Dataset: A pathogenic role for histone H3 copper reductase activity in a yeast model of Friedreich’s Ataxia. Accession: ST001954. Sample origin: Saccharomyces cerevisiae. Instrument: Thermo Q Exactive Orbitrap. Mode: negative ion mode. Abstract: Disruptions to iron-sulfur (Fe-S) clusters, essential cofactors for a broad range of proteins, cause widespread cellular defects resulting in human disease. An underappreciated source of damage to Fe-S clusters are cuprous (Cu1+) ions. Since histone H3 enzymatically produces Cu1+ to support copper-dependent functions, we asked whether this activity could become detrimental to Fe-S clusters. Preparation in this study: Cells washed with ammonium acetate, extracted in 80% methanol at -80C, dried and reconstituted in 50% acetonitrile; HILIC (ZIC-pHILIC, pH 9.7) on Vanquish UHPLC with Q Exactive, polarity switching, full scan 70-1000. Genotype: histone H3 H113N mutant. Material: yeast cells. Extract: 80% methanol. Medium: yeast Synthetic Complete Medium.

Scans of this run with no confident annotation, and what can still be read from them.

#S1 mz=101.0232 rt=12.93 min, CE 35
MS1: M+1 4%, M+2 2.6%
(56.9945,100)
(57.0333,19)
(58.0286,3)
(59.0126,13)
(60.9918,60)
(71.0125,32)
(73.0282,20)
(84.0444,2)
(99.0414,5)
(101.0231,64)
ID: Mass differences fit CO to 73.0282, CH2O to 71.0125, C2H2O to 59.0126, CO2 to 57.0333.

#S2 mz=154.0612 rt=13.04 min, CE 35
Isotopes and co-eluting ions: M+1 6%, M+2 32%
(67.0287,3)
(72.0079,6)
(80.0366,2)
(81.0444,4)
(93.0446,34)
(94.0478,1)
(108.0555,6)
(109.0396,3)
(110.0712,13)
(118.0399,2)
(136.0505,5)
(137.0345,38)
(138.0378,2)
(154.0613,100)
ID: Mass differences fit NH3 to 137.0345, H2O to 136.0505, CO2 to 110.0712, CH2O2 to 108.0555. The ion is C6H8N3O2-. This scan alone may not settle the call.

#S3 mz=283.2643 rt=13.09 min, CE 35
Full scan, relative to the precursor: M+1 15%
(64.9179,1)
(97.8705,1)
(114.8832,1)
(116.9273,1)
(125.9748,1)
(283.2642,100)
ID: The ion is C18H35O2-.

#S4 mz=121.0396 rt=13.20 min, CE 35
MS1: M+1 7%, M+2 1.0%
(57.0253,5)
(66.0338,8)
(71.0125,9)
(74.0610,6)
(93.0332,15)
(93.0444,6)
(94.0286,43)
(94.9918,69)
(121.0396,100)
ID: Mass differences fit HCN to 94.0286.

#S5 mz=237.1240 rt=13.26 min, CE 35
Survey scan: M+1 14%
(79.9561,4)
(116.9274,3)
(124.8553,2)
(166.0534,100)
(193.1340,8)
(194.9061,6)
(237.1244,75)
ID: Tentative formulas, best first: C12H17N2O3- 0.79. The first would be C12H18N2O3 as [M-H]-.

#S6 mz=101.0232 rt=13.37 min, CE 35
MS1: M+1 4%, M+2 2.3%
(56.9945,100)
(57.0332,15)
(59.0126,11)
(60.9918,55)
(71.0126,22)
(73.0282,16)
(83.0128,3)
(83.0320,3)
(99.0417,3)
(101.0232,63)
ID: Mass differences fit CO to 73.0282, CH2O to 71.0126, C2H2O to 59.0126, CO2 to 57.0332.

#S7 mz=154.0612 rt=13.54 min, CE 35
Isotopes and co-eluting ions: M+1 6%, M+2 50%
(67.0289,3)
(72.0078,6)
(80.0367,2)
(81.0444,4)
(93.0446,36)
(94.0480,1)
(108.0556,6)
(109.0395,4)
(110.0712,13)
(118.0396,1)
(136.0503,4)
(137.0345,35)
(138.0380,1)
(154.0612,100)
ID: Mass differences fit NH3 to 137.0345, H2O to 136.0503, CO2 to 110.0712, CH2O2 to 108.0556.

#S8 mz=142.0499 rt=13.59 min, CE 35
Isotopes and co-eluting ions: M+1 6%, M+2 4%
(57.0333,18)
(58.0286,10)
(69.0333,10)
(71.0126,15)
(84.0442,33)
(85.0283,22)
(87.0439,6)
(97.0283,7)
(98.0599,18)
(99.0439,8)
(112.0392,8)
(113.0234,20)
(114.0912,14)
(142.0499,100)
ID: Mass differences fit CH2O to 112.0392, HNCO to 99.0439, CO2 to 98.0599, CH3NO to 97.0283.
